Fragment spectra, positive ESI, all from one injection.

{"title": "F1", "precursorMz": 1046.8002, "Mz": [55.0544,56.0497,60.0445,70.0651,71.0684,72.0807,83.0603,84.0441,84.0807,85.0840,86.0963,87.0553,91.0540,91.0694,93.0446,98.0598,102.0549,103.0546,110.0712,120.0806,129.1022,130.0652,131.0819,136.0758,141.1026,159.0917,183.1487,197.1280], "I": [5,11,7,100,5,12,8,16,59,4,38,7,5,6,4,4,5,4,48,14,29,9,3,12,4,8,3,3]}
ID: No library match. No formula scored well. Low-mass fragments fit 159.0917 C10H11N2+, 136.0758 C8H10NO+, 130.0652 C9H8N+, 129.1022 C6H13N2O+, 120.0806 C8H10N+, 110.0712 C5H8N3+, 91.0540 C7H7+, 87.0553 C3H7N2O+, 86.0963 C5H12N+, 84.0807 C5H10N+, 84.0441 C4H6NO+, 83.0603 C4H7N2+, 72.0807 C4H10N+, 70.0651 C4H8N+, 60.0445 C2H6NO+, 56.0497 C3H6N+, 55.0544 C4H7+. Often a marker: 110.0712 (histidine immonium), 86.0963 (leucine or isoleucine immonium), 84.0807 (lysine or pipecolate immonium); isomers are possible. RT 293 s.

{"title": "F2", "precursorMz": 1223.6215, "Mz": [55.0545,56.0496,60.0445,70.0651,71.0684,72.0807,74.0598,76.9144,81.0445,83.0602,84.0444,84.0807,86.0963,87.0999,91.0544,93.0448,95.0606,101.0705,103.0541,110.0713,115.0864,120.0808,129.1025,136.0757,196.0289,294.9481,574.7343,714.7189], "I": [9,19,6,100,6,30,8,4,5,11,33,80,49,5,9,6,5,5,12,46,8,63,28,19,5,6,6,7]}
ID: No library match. No formula scored well. Low-mass fragments fit 136.0757 C8H10NO+, 129.1025 C6H13N2O+, 120.0808 C8H10N+, 115.0864 C5H11N2O+, 110.0713 C5H8N3+, 103.0541 C8H7+, 101.0705 C4H9N2O+, 95.0606 C5H7N2+, 93.0448 C5H5N2+, 91.0544 C7H7+, 86.0963 C5H12N+, 84.0807 C5H10N+, 84.0444 C4H6NO+, 83.0602 C4H7N2+, 81.0445 C4H5N2+, 74.0598 C3H8NO+, 72.0807 C4H10N+, 70.0651 C4H8N+, 60.0445 C2H6NO+, 56.0496 C3H6N+, 55.0545 C4H7+. Often a marker: 136.0757 (tyrosine immonium), 120.0808 (phenylalanine immonium), 110.0713 (histidine immonium); isomers are possible. RT 294 s.

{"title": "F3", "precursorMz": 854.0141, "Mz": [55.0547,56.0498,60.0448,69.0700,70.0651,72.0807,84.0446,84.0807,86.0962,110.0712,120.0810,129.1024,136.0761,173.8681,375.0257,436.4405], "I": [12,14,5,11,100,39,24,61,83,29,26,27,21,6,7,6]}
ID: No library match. No formula scored well. Low-mass fragments fit 136.0761 C8H10NO+, 129.1024 C6H13N2O+, 120.0810 C8H10N+, 110.0712 C5H8N3+, 86.0962 C5H12N+, 84.0807 C5H10N+, 84.0446 C4H6NO+, 72.0807 C4H10N+, 70.0651 C4H8N+, 69.0700 C5H9+, 60.0448 C2H6NO+, 56.0498 C3H6N+, 55.0547 C4H7+. Often a marker: 136.0761 (tyrosine immonium), 120.0810 (phenylalanine immonium), 110.0712 (histidine immonium); isomers are possible. RT 295 s.

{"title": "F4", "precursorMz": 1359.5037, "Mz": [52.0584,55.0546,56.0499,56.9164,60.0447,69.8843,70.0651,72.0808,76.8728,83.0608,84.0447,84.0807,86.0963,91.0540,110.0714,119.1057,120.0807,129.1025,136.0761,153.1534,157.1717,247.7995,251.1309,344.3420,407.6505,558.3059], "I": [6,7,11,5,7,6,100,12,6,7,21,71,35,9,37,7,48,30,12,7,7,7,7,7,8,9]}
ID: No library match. No formula scored well. Low-mass fragments fit 136.0761 C8H10NO+, 129.1025 C6H13N2O+, 120.0807 C8H10N+, 110.0714 C5H8N3+, 91.0540 C7H7+, 86.0963 C5H12N+, 84.0807 C5H10N+, 84.0447 C4H6NO+, 83.0608 C4H7N2+, 72.0808 C4H10N+, 70.0651 C4H8N+, 60.0447 C2H6NO+, 56.0499 C3H6N+, 55.0546 C4H7+. Often a marker: 120.0807 (phenylalanine immonium), 110.0714 (histidine immonium), 86.0963 (leucine or isoleucine immonium); isomers are possible. RT 297 s.

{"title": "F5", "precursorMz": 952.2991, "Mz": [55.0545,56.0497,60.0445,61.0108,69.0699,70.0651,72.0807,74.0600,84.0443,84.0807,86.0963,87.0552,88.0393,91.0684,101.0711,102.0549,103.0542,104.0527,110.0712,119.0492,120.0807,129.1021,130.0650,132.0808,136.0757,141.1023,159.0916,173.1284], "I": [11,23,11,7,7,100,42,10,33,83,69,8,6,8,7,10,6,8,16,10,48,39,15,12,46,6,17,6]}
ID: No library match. No formula scored well. Low-mass fragments fit 173.1284 C8H17N2O2+, 159.0916 C10H11N2+, 141.1023 C7H13N2O+, 136.0757 C8H10NO+, 132.0808 C9H10N+, 130.0650 C9H8N+, 129.1021 C6H13N2O+, 120.0807 C8H10N+, 110.0712 C5H8N3+, 103.0542 C8H7+, 102.0549 C4H8NO2+, 101.0711 C4H9N2O+, 88.0393 C3H6NO2+, 87.0552 C3H7N2O+, 86.0963 C5H12N+, 84.0807 C5H10N+, 84.0443 C4H6NO+, 74.0600 C3H8NO+, 72.0807 C4H10N+, 70.0651 C4H8N+, 69.0699 C5H9+, 60.0445 C2H6NO+, 56.0497 C3H6N+, 55.0545 C4H7+. Often a marker: 159.0916 (tryptophan immonium), 136.0757 (tyrosine immonium), 130.0650 (indole methylene); isomers are possible. RT 299 s.

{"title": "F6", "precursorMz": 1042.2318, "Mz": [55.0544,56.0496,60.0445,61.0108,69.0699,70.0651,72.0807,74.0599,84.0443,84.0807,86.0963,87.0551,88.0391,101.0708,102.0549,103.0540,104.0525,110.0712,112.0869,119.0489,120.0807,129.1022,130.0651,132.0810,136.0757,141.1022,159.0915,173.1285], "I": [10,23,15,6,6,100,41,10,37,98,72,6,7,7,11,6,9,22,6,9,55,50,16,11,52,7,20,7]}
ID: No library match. No formula scored well. Low-mass fragments fit 173.1285 C8H17N2O2+, 159.0915 C10H11N2+, 141.1022 C7H13N2O+, 136.0757 C8H10NO+, 132.0810 C9H10N+, 130.0651 C9H8N+, 129.1022 C6H13N2O+, 120.0807 C8H10N+, 112.0869 C5H10N3+, 110.0712 C5H8N3+, 103.0540 C8H7+, 102.0549 C4H8NO2+, 101.0708 C4H9N2O+, 88.0391 C3H6NO2+, 87.0551 C3H7N2O+, 86.0963 C5H12N+, 84.0807 C5H10N+, 84.0443 C4H6NO+, 74.0599 C3H8NO+, 72.0807 C4H10N+, 70.0651 C4H8N+, 69.0699 C5H9+, 60.0445 C2H6NO+, 56.0496 C3H6N+, 55.0544 C4H7+. Often a marker: 159.0915 (tryptophan immonium), 136.0757 (tyrosine immonium), 130.0651 (indole methylene); isomers are possible. RT 300 s.

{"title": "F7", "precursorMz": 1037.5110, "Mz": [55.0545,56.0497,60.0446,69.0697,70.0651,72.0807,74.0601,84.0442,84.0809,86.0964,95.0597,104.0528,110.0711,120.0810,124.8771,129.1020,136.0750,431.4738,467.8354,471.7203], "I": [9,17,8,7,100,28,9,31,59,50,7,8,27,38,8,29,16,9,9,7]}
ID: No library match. No formula scored well. Low-mass fragments fit 129.1020 C6H13N2O+, 120.0810 C8H10N+, 110.0711 C5H8N3+, 95.0597 C5H7N2+, 86.0964 C5H12N+, 84.0809 C5H10N+, 84.0442 C4H6NO+, 74.0601 C3H8NO+, 72.0807 C4H10N+, 70.0651 C4H8N+, 69.0697 C5H9+, 60.0446 C2H6NO+, 56.0497 C3H6N+, 55.0545 C4H7+. Often a marker: 120.0810 (phenylalanine immonium), 110.0711 (histidine immonium), 86.0964 (leucine or isoleucine immonium); isomers are possible. RT 308 s.

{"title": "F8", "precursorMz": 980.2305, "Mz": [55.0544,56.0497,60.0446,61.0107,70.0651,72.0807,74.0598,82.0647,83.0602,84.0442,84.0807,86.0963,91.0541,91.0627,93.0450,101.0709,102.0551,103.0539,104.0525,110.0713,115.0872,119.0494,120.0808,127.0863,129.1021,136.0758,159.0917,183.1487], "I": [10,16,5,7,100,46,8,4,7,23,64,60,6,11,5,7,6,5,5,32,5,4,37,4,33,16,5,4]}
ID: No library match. No formula scored well. Low-mass fragments fit 136.0758 C8H10NO+, 129.1021 C6H13N2O+, 120.0808 C8H10N+, 110.0713 C5H8N3+, 102.0551 C4H8NO2+, 101.0709 C4H9N2O+, 91.0541 C7H7+, 86.0963 C5H12N+, 84.0807 C5H10N+, 84.0442 C4H6NO+, 83.0602 C4H7N2+, 74.0598 C3H8NO+, 72.0807 C4H10N+, 70.0651 C4H8N+, 56.0497 C3H6N+, 55.0544 C4H7+. Often a marker: 136.0758 (tyrosine immonium), 120.0808 (phenylalanine immonium), 110.0713 (histidine immonium); isomers are possible. RT 313 s.

{"title": "F9", "precursorMz": 411.2864, "precursorCharge": "1+", "Mz": [57.0336,57.0701,71.0855,75.0440,85.1011,112.9997,169.0262,256.2726,271.1469,299.2951], "I": [5,20,14,36,6,100,6,4,4,5], "ion": ["C3H5O+","C4H9+","C5H11+","C3H7O2+","C6H13+","CH6O4P+","C4H10O5P+","","","C19H39O2+"]}
ID: [M+H]+ of C20H43O6P; a weak lead is mlpa(O-16:0), CCCCCCCCCCCCCCCCOCC(O)COP(=O)(O)OC or something close to it. Likely class: Glycerophospholipids. Estimated probability 0.64. RT 542 s.
Ranked candidates for C20H43O6P [M+H]+: mlpa(O-16:0), CCCCCCCCCCCCCCCCOCC(O)COP(=O)(O)OC (0.64); something else (0.36)

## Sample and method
Organism: Mus musculus
MS platform: Q Exactive
Sample metadata: material: gallbladder; extract: 70% methanol
Data set: BAAT knockout mouse metabolome
